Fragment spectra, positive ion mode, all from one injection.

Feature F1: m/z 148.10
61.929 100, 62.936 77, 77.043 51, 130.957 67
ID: Reads as inorganic or metal-containing ion. This scan alone may not settle the call. (p = 0.78). tR 905 s.

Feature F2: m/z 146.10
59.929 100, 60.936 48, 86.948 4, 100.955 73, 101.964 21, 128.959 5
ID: Reads as inorganic or metal-containing ion. (p = 0.80). tR 905 s.

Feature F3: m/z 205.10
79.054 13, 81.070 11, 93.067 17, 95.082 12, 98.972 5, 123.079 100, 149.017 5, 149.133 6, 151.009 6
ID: By mass alone: 79.054 C6H7+. tR 906 s.

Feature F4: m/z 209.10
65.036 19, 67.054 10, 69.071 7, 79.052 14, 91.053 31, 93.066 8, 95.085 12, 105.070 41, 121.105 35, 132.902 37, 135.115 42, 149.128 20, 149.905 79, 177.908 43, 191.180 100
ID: Reads as inorganic or metal-containing ion. This scan alone may not settle the call. (p = 0.78). tR 906 s.

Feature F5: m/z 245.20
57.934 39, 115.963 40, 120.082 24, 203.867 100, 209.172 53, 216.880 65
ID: Reads as inorganic or metal-containing ion. This scan alone may not settle the call. (p = 0.78). tR 906 s.

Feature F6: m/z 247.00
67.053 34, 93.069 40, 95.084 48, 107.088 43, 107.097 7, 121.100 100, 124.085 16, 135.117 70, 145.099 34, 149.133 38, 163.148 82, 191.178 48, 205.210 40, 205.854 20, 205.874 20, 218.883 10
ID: Reads as inorganic or metal-containing ion. This scan alone may not settle the call. (p = 0.78). tR 906 s.

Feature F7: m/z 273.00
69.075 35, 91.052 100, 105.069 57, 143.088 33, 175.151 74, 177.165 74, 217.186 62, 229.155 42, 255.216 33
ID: Reads as inorganic or metal-containing ion. This scan alone may not settle the call. (p = 0.78). tR 906 s.

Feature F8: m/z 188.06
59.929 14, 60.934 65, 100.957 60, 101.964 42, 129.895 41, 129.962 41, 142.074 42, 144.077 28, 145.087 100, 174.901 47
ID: Reads as inorganic or metal-containing ion. This scan alone may not settle the call. (p = 0.78). tR 907 s.

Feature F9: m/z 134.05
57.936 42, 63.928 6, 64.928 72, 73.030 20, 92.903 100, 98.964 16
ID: Reads as inorganic or metal-containing ion. (p = 0.80). tR 907 s.

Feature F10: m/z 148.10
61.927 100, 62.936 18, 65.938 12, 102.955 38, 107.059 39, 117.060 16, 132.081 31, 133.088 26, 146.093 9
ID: Reads as inorganic or metal-containing ion. This scan alone may not settle the call. (p = 0.78). tR 907 s.

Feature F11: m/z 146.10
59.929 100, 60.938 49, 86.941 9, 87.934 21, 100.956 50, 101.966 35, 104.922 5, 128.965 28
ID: Reads as inorganic or metal-containing ion. (p = 0.80). tR 908 s.

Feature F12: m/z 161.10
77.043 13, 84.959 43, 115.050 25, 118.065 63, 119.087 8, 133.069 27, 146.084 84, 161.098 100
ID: Unknown. tR 908 s.

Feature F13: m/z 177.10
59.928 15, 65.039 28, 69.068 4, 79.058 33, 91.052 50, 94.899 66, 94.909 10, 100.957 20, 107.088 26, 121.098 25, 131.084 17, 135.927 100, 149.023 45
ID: By mass alone: 65.039 C5H5+. tR 908 s.

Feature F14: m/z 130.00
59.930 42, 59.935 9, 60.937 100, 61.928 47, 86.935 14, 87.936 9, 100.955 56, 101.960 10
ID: Reads as inorganic or metal-containing ion. (p = 0.80). tR 908 s.

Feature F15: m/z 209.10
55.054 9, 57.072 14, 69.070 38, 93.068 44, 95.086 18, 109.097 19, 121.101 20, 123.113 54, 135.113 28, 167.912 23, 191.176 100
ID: Reads as inorganic or metal-containing ion. This scan alone may not settle the call. (p = 0.78). tR 909 s.

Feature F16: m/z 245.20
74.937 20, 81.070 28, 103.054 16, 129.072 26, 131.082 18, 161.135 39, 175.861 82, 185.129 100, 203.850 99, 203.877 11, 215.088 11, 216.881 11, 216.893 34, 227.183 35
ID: Reads as inorganic or metal-containing ion. This scan alone may not settle the call. (p = 0.78). tR 909 s.

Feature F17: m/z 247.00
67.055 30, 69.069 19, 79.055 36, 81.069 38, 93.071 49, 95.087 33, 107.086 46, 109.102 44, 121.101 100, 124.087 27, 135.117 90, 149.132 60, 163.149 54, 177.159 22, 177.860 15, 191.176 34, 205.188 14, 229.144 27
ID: Reads as inorganic or metal-containing ion. This scan alone may not settle the call. (p = 0.78). tR 909 s.

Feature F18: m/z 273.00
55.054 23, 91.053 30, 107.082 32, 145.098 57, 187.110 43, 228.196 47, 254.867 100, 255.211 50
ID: Reads as inorganic or metal-containing ion. This scan alone may not settle the call. (p = 0.78). tR 909 s.

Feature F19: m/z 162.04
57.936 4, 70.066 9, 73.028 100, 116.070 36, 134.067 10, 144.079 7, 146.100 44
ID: By mass alone: 73.028 C3H5O2+. tR 909 s.

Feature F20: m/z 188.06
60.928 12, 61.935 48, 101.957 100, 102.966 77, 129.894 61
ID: Reads as inorganic or metal-containing ion. This scan alone may not settle the call. (p = 0.78). tR 909 s.

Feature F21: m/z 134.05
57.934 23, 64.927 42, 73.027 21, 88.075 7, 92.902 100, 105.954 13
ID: Reads as inorganic or metal-containing ion. (p = 0.80). tR 910 s.

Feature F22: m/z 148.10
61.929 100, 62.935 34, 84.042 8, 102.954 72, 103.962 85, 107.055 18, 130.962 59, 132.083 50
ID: Reads as inorganic or metal-containing ion. (p = 0.80). tR 910 s.

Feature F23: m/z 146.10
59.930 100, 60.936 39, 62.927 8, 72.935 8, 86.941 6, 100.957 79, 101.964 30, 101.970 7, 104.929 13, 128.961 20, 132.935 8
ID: Reads as inorganic or metal-containing ion. (p = 0.80). tR 910 s.

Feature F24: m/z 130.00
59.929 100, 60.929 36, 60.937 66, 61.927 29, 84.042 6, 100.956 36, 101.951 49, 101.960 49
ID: Reads as inorganic or metal-containing ion. (p = 0.80). tR 911 s.

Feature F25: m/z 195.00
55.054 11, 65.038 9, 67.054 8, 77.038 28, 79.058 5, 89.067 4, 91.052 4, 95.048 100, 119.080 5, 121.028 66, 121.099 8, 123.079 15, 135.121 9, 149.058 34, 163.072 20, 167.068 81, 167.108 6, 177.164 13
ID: Not annotated. tR 911 s.

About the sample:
Source: Mus musculus
Mass spectrometer: ABI Sciex 5600 TripleTOF
Genotype: Ahr heterozygous (Ahr+/-)
Treatment: none (chow diet)
Material: serum
Run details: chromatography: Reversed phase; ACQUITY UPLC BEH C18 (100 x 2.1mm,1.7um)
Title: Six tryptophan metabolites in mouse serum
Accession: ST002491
